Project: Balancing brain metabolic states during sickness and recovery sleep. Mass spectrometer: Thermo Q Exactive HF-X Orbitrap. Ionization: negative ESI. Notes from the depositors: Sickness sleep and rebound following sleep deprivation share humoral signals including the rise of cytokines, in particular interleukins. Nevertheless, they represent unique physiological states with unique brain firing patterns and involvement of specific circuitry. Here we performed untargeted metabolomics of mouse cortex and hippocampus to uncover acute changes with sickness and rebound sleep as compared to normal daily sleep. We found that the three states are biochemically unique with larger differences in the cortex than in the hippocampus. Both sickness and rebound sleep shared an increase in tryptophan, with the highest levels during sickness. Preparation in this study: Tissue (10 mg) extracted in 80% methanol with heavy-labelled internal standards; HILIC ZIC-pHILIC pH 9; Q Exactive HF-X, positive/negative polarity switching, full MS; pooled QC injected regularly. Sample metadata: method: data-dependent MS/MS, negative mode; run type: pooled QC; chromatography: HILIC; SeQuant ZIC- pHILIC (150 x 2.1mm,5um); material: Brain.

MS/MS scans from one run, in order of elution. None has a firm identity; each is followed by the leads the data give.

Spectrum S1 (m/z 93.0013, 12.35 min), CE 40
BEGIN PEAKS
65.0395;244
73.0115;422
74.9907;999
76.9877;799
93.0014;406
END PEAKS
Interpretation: Ion formula probably C2H5O2S-. This ion alone may not settle the call. The spectrum may be mixed.

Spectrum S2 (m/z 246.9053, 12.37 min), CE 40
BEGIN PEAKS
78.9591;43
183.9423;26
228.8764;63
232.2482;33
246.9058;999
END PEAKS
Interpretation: Likely inorganic or metal-containing ion. Confidence 0.65.

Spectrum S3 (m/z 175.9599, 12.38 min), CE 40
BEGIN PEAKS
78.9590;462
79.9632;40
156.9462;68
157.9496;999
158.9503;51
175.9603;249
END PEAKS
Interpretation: Composition CH5O6P2-; not identified further. The selected precursor is its M+1 isotope peak.

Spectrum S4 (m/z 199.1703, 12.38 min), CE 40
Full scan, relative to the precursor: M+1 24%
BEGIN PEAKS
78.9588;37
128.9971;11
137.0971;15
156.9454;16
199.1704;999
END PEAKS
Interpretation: Ion C12H23O2-, likely [M-H]- of C12H24O2; structure open.

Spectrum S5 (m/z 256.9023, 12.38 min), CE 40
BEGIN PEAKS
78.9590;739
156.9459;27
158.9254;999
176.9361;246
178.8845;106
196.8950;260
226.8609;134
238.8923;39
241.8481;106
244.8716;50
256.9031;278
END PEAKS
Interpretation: Likely inorganic or metal-containing ion. Confidence 0.80.

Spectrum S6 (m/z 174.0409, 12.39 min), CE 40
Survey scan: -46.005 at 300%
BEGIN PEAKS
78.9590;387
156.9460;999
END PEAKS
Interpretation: Ion formula probably C6H8NO5-. Some main peaks are unassigned, so the spectrum may be mixed.

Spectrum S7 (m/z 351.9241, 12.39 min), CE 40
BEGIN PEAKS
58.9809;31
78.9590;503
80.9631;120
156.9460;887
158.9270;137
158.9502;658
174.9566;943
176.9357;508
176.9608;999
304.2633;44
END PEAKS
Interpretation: Likely inorganic or metal-containing ion. Confidence 0.80.

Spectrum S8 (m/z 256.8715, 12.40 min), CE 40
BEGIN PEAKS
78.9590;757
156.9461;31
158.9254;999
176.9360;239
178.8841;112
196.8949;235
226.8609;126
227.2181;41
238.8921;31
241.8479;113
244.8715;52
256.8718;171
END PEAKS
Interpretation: Likely inorganic or metal-containing ion. Confidence 0.80. The spectrum may be mixed.

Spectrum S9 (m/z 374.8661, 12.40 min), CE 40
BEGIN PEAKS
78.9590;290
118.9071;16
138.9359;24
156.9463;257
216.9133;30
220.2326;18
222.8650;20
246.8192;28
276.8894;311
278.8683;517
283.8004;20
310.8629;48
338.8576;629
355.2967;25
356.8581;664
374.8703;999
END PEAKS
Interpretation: Likely inorganic or metal-containing ion. Confidence 0.80. The spectrum may be mixed.

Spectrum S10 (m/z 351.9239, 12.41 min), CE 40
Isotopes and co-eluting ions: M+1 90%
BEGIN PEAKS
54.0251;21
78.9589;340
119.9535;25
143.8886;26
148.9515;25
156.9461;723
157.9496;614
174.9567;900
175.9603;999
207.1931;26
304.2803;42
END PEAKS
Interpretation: Likely inorganic or metal-containing ion. Confidence 0.80.

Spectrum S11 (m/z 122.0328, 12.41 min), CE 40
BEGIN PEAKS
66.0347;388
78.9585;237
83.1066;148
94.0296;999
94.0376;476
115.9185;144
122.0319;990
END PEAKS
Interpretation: Losses from the precursor: CO to 94.0376. Formula: undetermined. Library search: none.

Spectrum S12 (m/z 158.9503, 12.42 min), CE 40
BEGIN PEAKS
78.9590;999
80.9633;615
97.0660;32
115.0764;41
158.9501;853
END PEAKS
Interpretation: Likely inorganic or metal-containing ion. Confidence 0.80. The spectrum may be mixed.

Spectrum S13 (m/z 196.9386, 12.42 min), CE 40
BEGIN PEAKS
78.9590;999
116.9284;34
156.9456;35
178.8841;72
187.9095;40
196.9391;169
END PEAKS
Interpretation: Likely Medronic acid, O=P(O)(O)CP(=O)(O)O (CH6O6P2, [M+Na-2H]-). This ion alone may not settle the call. Confidence 0.76.
Peaks:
196.9391: CH4NaO6P2- precursor
78.9590: O3P- metaphosphate

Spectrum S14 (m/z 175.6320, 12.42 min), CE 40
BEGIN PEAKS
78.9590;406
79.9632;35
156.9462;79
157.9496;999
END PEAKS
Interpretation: Likely inorganic or metal-containing ion. Confidence 0.80. The spectrum may be mixed.

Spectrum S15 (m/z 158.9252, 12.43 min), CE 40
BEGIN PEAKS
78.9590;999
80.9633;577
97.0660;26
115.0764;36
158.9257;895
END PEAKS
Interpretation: Likely inorganic or metal-containing ion. Confidence 0.80. The spectrum may be mixed.

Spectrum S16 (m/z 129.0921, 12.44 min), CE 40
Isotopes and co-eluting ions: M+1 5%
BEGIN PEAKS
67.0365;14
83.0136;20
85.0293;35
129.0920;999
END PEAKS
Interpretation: Ion C7H13O2-, likely [M-H]- of C7H14O2; structure open. Confidence 0.84.
Ranked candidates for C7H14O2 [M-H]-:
0.14 Hexyl formate, CCCCCCOC=O
0.86 none of these
Peaks:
129.0920: C7H13O2- precursor
85.0293: C4H5O2-

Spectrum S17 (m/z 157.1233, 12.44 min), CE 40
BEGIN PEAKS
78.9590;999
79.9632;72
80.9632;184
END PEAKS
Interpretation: Ion formula probably C9H17O2-. Some main peaks are unassigned, so the spectrum may be mixed. The spectrum may be mixed.

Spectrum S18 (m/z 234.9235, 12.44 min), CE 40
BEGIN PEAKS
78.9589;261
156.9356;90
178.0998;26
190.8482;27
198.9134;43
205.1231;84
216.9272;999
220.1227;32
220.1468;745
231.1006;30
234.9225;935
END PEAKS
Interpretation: Likely inorganic or metal-containing ion. Confidence 0.80. The spectrum may be mixed.

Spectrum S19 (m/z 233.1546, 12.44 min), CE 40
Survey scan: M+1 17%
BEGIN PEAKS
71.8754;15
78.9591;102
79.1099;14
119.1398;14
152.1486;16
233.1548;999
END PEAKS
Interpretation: Ion formula probably C15H21O2-.

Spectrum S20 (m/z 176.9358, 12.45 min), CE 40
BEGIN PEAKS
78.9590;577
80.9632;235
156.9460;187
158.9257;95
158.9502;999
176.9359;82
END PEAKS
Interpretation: Likely inorganic or metal-containing ion. Confidence 0.80. The spectrum may be mixed.

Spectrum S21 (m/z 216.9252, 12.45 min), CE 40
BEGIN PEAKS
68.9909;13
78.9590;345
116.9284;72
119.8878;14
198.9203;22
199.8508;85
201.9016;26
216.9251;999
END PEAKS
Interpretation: Likely inorganic or metal-containing ion. Confidence 0.80.

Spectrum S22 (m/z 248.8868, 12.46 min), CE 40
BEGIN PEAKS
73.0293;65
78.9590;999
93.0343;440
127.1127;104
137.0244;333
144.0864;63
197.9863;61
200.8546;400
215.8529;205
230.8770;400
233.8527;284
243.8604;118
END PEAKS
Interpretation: Likely inorganic or metal-containing ion. Confidence 0.80. The spectrum may be mixed.
